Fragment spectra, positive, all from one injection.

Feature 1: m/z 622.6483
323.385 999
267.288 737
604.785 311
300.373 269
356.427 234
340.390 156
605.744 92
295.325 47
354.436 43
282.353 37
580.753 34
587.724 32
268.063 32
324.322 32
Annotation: Tentative composition C41H84NO2+. Much of the strong signal is not assigned to this ion. Elutes at 4109 s.

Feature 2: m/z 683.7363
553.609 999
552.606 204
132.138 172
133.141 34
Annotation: Reads as inorganic or metal-containing ion. A better scan would help confirm this. (p = 0.76). Elutes at 4146 s.

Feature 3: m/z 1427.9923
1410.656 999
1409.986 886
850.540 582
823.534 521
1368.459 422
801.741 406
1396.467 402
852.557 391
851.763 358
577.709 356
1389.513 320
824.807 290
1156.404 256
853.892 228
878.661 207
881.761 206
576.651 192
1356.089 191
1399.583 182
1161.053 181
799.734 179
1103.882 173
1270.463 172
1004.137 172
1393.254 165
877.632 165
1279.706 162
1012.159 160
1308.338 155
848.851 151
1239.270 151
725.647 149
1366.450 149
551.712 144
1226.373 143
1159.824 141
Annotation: Neutral losses: H2O to 1409.986, C12H20O10 to 1103.882. Elutes at 3969 s.

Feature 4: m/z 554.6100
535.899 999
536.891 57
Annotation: Reads as inorganic or metal-containing ion. A better scan would help confirm this. (p = 0.75). Elutes at 4145 s.

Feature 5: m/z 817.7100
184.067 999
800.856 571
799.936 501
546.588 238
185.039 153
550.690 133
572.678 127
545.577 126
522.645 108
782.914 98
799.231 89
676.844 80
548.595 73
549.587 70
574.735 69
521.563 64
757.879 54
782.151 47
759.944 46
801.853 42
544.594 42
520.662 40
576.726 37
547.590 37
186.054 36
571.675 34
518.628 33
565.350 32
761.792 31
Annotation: Tentative composition C47H98N2O6P+. Elutes at 4097 s.

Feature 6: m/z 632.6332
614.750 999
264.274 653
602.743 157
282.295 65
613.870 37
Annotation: Tentative composition C42H82NO2+. Much of the strong signal is not assigned to this ion. Elutes at 4002 s.

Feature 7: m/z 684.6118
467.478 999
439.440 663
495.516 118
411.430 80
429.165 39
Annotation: The ion is C41H82NO6+. Likely class: Glycerolipids. A better scan would help confirm this. (p = 0.93). Elutes at 3968 s.
Peak assignments: m/z 495.516 C33H67O2+ (C8H15NO4 lost); m/z 467.478 C31H63O2+

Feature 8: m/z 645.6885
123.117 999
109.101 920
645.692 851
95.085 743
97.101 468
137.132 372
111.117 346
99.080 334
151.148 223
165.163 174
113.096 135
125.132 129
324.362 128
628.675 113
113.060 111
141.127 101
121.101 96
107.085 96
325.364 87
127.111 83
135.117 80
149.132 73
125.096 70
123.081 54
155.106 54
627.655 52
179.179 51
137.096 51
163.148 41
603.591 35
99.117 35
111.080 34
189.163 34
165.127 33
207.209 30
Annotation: Tentative composition C45H89O+. (p = 0.56). Elutes at 4108 s.
Peak assignments: m/z 645.692 precursor; m/z 179.179 C13H23+; m/z 165.163 C12H21+; m/z 163.148 C12H19+; m/z 151.148 C11H19+; m/z 149.132 C11H17+; m/z 141.127 C9H17O+; m/z 137.132 C10H17+; m/z 135.117 C10H15+; m/z 127.111 C8H15O+; m/z 125.132 C9H17+; m/z 125.096 C8H13O+; m/z 123.117 C9H15+; m/z 121.101 C9H13+; m/z 113.096 C7H13O+; m/z 111.117 C8H15+; m/z 109.101 C8H13+; m/z 107.085 C8H11+; m/z 99.080 C6H11O+; m/z 97.101 C7H13+; m/z 95.085 C7H11+

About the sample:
Species: Homo sapiens
Acquired on: LTQ Orbitrap Velos
Preparation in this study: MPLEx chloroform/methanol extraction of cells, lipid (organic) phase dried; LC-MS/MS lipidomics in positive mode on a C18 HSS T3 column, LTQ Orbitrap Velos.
Sample metadata: time: 48 h; method: lipidomics LC-MS/MS, HSST3 column, positive mode; material: primary lung fibroblasts; treatment: icMERS-CoV infection
Data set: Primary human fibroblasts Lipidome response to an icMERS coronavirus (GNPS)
